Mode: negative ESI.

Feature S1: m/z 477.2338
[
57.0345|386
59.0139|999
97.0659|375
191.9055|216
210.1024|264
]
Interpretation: Composition C22H37O11-; not identified further. This scan alone may not settle the call. Confidence 0.94. The spectrum may be mixed. RT = 99 s Collision energy 30.
Annotated peaks: 57.0345: C3H5O- | 59.0139: C2H3O2- | 97.0659: C6H9O-

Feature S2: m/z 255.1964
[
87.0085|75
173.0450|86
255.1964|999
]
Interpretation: Tentative composition C15H27O3-. The spectrum may be mixed. RT = 102 s Collision energy 30.

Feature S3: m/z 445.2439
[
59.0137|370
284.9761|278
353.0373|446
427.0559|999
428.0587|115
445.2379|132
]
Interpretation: Tentative composition C22H37O9-. Another ion of the same compound would help confirm this. Some main peaks are unassigned, so the spectrum may be mixed. The spectrum may be mixed. RT = 100 s Collision energy 30.

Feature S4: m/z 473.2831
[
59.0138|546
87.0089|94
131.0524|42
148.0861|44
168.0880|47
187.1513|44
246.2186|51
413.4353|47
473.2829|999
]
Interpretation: No confident match or formula. The spectrum may be mixed. RT = 102 s Collision energy 30.

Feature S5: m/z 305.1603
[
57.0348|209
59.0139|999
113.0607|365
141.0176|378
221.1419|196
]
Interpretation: Tentative composition C14H25O7-. This scan alone may not settle the call. Confidence 0.83. The spectrum may be mixed. RT = 100 s Collision energy 30.
Annotated peaks: 57.0348: C3H5O- | 59.0139: C2H3O2- | 113.0607: C6H9O2- loss of C8H16O5

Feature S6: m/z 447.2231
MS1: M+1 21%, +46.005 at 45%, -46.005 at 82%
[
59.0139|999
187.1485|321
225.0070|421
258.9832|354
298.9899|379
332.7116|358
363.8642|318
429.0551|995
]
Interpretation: Tentative composition C21H35O10-. Some main peaks are unassigned, so the spectrum may be mixed. RT = 101 s Collision energy 30.

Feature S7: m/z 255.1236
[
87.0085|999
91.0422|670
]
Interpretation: Composition C13H19O5-; not identified further. This scan alone may not settle the call. Confidence 0.94. The spectrum may be mixed. RT = 101 s Collision energy 30.
Annotated peaks: 87.0085: C3H3O3- loss of C10H16O2

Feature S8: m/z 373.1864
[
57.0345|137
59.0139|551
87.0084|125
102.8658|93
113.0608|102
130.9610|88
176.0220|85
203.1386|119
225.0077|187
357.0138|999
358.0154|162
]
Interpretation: Tentative composition C18H29O8-. This scan alone may not settle the call. Some main peaks are unassigned, so the spectrum may be mixed. The spectrum may be mixed. RT = 100 s Collision energy 30.

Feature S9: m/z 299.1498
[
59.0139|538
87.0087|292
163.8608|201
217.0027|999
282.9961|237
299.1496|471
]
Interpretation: Tentative composition C15H23O6-. Another ion of the same compound would help confirm this. The spectrum may be mixed. RT = 100 s Collision energy 30.

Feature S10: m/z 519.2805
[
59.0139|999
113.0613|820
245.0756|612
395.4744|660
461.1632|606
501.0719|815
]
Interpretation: Tentative composition C25H43O11-. Another ion of the same compound would help confirm this. Some main peaks are unassigned, so the spectrum may be mixed. The spectrum may be mixed. RT = 100 s Collision energy 30.

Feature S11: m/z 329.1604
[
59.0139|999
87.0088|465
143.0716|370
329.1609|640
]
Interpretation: Composition C16H25O7-; not identified further. This scan alone may not settle the call. Confidence 0.94. The spectrum may be mixed. RT = 102 s Collision energy 30.
Annotated peaks: 59.0139: C2H3O2- | 87.0088: C3H3O3- | 143.0716: C7H11O3- loss of C9H14O4 | 329.1609: C16H25O7- (precursor)

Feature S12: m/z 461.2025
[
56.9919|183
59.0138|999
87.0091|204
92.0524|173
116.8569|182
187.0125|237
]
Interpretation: Tentative composition C21H33O11-. Confidence 0.65. The spectrum may be mixed. RT = 100 s Collision energy 30.
Annotated peaks: 59.0138: C2H3O2- | 87.0091: C3H3O3-

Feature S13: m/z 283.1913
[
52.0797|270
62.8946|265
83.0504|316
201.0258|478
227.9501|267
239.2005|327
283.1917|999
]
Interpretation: Composition C16H27O4-; not identified further. This scan alone may not settle the call. The spectrum may be mixed. RT = 101 s Collision energy 30.

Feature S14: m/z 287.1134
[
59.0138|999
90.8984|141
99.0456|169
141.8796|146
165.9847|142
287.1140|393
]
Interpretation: Tentative composition C13H19O7-. Confidence 0.85. The spectrum may be mixed. RT = 100 s Collision energy 30.
Annotated peaks: 59.0138: C2H3O2- | 99.0456: C5H7O2- loss of C8H12O5 | 287.1140: C13H19O7- (precursor)

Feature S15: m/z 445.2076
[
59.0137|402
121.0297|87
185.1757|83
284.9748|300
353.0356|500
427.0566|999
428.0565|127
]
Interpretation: Reads as metal adduct ion. Confidence 0.51. The spectrum may be mixed. RT = 101 s Collision energy 30.

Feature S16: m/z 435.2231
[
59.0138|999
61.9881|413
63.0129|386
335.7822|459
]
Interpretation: Tentative composition C20H35O10-. This scan alone may not settle the call. Some main peaks are unassigned, so the spectrum may be mixed. The spectrum may be mixed. RT = 101 s Collision energy 30.

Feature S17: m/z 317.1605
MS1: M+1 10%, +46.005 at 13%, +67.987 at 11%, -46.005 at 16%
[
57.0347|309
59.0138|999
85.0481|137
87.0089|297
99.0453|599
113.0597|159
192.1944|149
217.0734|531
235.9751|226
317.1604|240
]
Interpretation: Tentative composition C15H25O7-. Confidence 0.84. RT = 100 s Collision energy 30.
Annotated peaks: 57.0347: C3H5O- | 59.0138: C2H3O2- | 87.0089: C3H3O3- | 99.0453: C5H7O2- | 317.1604: C15H25O7- (precursor)

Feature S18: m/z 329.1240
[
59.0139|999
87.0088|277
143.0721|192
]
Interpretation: Composition C15H21O8-; not identified further. This scan alone may not settle the call. Confidence 0.95. The spectrum may be mixed. RT = 101 s Collision energy 30.
Annotated peaks: 59.0139: C2H3O2- | 87.0088: C3H3O3- | 143.0721: C7H11O3- loss of C8H10O5

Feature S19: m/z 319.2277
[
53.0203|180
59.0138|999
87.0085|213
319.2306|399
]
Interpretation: Likely formula C20H32O3 ([M-H]-, ion C20H31O3-). Confidence 0.81. The spectrum may be mixed. RT = 101 s Collision energy 30.
Annotated peaks: 59.0138: C2H3O2- | 87.0085: C3H3O3- | 319.2306: C20H31O3- (precursor)

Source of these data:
Organism or sample type: Caenorhabditis elegans
Mass spectrometer: Thermo Orbitrap ID-X Tribrid
Preparation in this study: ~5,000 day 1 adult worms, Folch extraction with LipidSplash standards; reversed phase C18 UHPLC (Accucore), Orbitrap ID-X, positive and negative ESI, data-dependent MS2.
Sample metadata: material: whole worms (day 1 adults); genotype: osm-8(dr170) ptr-23(dr180) double mutant; medium: NGM plates with OP50, 51 mM NaCl; method: negative mode lipidomics, C18; time: day 1 adult
Dataset: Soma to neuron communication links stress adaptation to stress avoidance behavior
